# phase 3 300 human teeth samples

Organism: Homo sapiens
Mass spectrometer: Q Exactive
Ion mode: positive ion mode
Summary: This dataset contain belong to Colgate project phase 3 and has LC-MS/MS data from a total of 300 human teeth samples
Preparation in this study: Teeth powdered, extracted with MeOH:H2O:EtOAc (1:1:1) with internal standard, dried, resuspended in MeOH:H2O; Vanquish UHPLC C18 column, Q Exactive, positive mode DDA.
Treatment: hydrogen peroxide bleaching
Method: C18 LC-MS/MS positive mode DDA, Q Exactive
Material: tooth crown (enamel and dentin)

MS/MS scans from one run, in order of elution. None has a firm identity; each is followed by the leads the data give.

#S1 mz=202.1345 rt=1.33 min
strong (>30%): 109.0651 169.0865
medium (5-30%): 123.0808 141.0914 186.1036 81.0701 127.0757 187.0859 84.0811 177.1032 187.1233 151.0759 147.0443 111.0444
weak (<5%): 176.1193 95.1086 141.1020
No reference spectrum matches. Formula: undetermined. Small ions: 123.0808 C8H11O+, 84.0811 C5H10N+, 81.0701 C6H9+.

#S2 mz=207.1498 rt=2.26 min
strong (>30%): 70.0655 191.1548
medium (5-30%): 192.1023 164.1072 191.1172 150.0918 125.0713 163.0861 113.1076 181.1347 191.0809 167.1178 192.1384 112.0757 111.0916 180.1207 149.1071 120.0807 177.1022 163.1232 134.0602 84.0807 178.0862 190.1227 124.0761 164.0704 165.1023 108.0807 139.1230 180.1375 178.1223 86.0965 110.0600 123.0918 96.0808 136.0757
Best ion formula, uncertain: C12H19N2O+. This scan alone may not settle the call. Estimated probability 0.89.
Peak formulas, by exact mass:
  70.0655 = C4H8N+
  84.0807 = C5H10N+
  86.0965 = C5H12N+
  96.0808 = C6H10N+
  108.0807 = C7H10N+ loss of C5H9NO
  110.0600 = C6H8NO+ loss of C6H11N
  111.0916 = C6H11N2+ loss of C6H8O
  112.0757 = C6H10NO+ loss of C6H9N
  113.1076 = C6H13N2+ loss of C6H6O
  120.0807 = C8H10N+ loss of C4H9NO
  123.0918 = C7H11N2+ loss of C5H8O
  124.0761 = C7H10NO+ loss of C5H9N
  125.0713 = C6H9N2O+ loss of C6H10
  134.0602 = C8H8NO+ loss of C4H11N
  136.0757 = C8H10NO+ loss of C4H9N
  139.1230 = C8H15N2+ loss of C4H4O
  149.1071 = C9H13N2+ loss of C3H6O
  150.0918 = C9H12NO+ loss of C3H7N
  163.0861 = C9H11N2O+ loss of C3H8
  163.1232 = C10H15N2+ loss of C2H4O
  164.1072 = C10H14NO+ loss of C2H5N
  165.1023 = C9H13N2O+ loss of C3H6
  167.1178 = C9H15N2O+ loss of C3H4
  177.1022 = C10H13N2O+ loss of C2H6
  178.1223 = C11H16NO+ loss of CH3N
  181.1347 = C10H17N2O+ loss of C2H2
  190.1227 = C12H16NO+ loss of NH3

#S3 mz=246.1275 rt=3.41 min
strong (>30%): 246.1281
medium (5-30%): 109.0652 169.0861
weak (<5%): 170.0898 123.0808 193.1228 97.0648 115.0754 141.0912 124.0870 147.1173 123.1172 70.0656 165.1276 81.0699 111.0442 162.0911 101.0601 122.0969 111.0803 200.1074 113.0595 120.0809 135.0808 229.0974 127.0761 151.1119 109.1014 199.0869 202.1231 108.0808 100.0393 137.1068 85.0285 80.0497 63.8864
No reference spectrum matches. Formula: undetermined. Small ions: 165.1276 C11H17O+, 151.1119 C10H15O+, 141.0912 C8H13O2+, 127.0761 C7H11O2+, 124.0870 C6H10N3+, 123.1172 C9H15+, 123.0808 C8H11O+, 122.0969 C8H12N+, 115.0754 C6H11O2+, 111.0442 C6H7O2+, 109.1014 C8H13+, 109.0652 C7H9O+, 108.0808 C7H10N+, 101.0601 C5H9O2+, 100.0393 C4H6NO2+, 97.0648 C6H9O+, 85.0285 C4H5O2+, 81.0699 C6H9+, 80.0497 C5H6N+, 70.0656 C4H8N+. Commonly read as 70.0656 (proline immonium), though other structures fit.

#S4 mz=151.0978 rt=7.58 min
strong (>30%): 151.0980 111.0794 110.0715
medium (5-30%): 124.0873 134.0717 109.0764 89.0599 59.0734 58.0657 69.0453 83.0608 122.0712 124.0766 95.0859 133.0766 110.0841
Composition C7H11N4+; not identified further. This scan alone may not settle the call. Estimated probability 0.93.
Peak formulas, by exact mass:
  58.0657 = C3H8N+ loss of C4H3N3
  69.0453 = C3H5N2+ loss of C4H6N2
  83.0608 = C4H7N2+ loss of C3H4N2
  109.0764 = C6H9N2+ loss of CH2N2
  110.0715 = C5H8N3+ loss of C2H3N
  122.0712 = C6H8N3+ loss of CH3N
  124.0873 = C6H10N3+ loss of HCN
  134.0717 = C7H8N3+ loss of NH3
  151.0980 = precursor
